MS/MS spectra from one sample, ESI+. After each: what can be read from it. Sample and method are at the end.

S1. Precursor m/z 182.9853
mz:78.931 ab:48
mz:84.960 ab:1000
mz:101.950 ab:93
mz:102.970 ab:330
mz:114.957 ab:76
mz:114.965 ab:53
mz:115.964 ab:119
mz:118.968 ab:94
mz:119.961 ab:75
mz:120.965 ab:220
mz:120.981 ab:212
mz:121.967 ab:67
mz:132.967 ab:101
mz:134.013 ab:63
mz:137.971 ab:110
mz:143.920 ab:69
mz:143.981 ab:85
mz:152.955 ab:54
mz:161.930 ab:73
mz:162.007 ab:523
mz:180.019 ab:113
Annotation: Likely inorganic or metal-containing ion. This scan alone may not settle the call. Confidence 0.78. Observed at 7.1 min.

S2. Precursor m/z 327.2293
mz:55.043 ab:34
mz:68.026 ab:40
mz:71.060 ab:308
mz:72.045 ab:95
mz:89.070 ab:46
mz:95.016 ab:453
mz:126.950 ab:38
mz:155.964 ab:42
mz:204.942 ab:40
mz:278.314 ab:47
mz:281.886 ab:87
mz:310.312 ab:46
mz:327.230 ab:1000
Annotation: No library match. Formula: undetermined. Observed at 7.1 min.

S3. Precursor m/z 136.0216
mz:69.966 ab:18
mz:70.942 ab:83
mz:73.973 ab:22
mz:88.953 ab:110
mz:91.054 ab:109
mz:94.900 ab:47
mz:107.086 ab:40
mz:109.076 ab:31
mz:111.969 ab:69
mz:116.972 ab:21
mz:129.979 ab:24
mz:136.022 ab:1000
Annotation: Likely inorganic or metal-containing ion. This scan alone may not settle the call. Confidence 0.78. Observed at 7.0 min.

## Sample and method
Acquired on: Q Exactive
Run type: standard
Method: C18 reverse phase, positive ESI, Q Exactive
Material: bile acid standard mix
Project: ONR Primary Bile acids
MassIVE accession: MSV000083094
